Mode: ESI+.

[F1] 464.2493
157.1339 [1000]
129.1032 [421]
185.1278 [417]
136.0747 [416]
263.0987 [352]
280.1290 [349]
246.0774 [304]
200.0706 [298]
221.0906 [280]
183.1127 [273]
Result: No formula scored well. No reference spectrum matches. Retention 3.9 min.

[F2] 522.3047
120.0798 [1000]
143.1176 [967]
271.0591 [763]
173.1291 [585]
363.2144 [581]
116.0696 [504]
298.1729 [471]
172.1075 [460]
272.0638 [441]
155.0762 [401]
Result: Fragments with one fitting formula: 143.1176 C7H15N2O+, 120.0798 C8H10N+, 116.0696 C5H10NO2+. Possible markers: 120.0798 (phenylalanine immonium). No formula scored well. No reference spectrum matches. Retention 4.4 min.

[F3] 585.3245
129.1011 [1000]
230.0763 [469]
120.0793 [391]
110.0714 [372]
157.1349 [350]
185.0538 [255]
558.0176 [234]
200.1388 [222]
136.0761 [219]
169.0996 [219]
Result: Fragments with one fitting formula: 136.0761 C8H10NO+. Possible markers: 136.0761 (tyrosine immonium). No formula scored well. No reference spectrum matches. Retention 3.9 min.

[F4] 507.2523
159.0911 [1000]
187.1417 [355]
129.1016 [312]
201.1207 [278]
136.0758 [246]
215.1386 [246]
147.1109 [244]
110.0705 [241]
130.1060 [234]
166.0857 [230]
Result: Fragments with one fitting formula: 136.0758 C8H10NO+. Possible markers: 136.0758 (tyrosine immonium). No formula scored well. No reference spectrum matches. Retention 3.7 min.

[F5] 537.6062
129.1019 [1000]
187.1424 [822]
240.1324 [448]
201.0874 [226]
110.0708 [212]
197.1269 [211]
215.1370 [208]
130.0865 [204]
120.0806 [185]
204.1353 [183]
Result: Fragments with one fitting formula: 130.0865 C6H12NO2+, 120.0806 C8H10N+. Possible markers: 120.0806 (phenylalanine immonium). No formula scored well. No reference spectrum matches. Retention 3.9 min.

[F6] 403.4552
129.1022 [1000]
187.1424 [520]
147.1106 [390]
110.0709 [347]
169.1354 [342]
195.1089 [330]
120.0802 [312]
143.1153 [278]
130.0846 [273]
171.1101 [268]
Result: Fragments with one fitting formula: 129.1022 C6H13N2O+, 120.0802 C8H10N+. Possible markers: 120.0802 (phenylalanine immonium). No formula scored well. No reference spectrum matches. Retention 3.8 min.

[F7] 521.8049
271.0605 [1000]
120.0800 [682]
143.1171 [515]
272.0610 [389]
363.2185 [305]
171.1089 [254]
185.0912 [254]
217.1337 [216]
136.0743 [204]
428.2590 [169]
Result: Fragments with one fitting formula: 120.0800 C8H10N+. Possible markers: 120.0800 (phenylalanine immonium). No formula scored well. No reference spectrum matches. Retention 4.5 min.

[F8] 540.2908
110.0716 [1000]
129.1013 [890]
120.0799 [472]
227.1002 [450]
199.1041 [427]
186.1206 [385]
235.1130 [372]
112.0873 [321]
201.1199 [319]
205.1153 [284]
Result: Fragments with one fitting formula: 120.0799 C8H10N+. Possible markers: 120.0799 (phenylalanine immonium). No formula scored well. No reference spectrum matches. Retention 4.2 min.

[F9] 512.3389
171.1109 [1000]
284.1960 [620] [C14H26N3O3+]
143.1183 [400] [C7H15N2O+]
129.0995 [391]
110.0697 [349] [C5H8N3+]
215.1343 [294]
172.1184 [255] [C6H14N5O+]
130.0495 [252] [C5H8NO3+]
213.1609 [239]
136.0777 [220]
Result: Ion formula probably C25H46N5O6+. A better scan would help confirm this. Retention 4.4 min.

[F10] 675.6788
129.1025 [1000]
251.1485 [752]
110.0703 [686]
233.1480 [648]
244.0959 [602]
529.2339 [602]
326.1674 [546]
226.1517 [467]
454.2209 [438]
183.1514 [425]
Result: Fragments with one fitting formula: 129.1025 C6H13N2O+, 110.0703 C5H8N3+. Possible markers: 110.0703 (histidine immonium). No formula scored well. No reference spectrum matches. Retention 4.4 min.

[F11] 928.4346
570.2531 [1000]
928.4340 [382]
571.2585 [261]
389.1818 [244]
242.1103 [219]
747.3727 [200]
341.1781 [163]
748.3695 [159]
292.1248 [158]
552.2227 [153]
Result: Mass differences fit C6H12O6 to 748.3695. No formula scored well. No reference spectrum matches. Retention 4.3 min.

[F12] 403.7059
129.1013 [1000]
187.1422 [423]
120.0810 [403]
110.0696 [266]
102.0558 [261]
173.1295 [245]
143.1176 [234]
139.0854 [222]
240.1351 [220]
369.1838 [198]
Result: Fragments with one fitting formula: 143.1176 C7H15N2O+, 120.0810 C8H10N+. Possible markers: 120.0810 (phenylalanine immonium). No formula scored well. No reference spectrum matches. Retention 3.7 min.

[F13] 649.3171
187.1060 [1000] [C8H15N2O3+]
316.1479 [654] [C13H22N3O6+]
201.1217 [423] [C9H17N2O3+]
173.1288 [337] [C8H17N2O2+]
334.1680 [324]
235.1074 [323] [C12H15N2O3+]
317.1519 [250]
110.0689 [231]
120.0798 [187] [C8H10N+]
229.1193 [174] [C11H13N6+]
Result: Ion C30H45N6O10+, likely [M+H]+ of C30H44N6O10; structure open. Likely class: Polypeptides. A better scan would help confirm this. Retention 4.2 min.
Structure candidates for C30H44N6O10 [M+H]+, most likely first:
- CC(C)CC(NC(=O)C(N)CO)C(=O)NC(CC(=O)O)C(=O)NC(Cc1ccccc1)C(=O)N1CCCC1C(=O)NC(C)C(=O)O (in silico) (0.13)
- something else (0.87)

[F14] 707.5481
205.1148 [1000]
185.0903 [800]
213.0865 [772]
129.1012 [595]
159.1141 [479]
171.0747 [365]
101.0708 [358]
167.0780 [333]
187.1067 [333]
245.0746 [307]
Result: Fragments with one fitting formula: 101.0708 C4H9N2O+. No formula scored well. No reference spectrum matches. Retention 3.6 min.

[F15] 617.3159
540.0018 [1000]
501.2690 [985] [C26H37N4O6+]
200.1382 [971] [C9H18N3O2+]
331.9501 [879]
129.0995 [686]
558.0204 [646]
126.0499 [628]
478.0037 [591]
369.1982 [584]
355.1617 [580]
Result: Ion formula probably C31H45N4O9+. Another ion of the same compound would help confirm this. Retention 3.8 min.

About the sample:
Organism: Mus musculus
MS platform: maXis
Preparation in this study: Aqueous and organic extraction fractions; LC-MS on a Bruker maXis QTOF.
Run details: extract: aqueous
Title: Mouse dataset
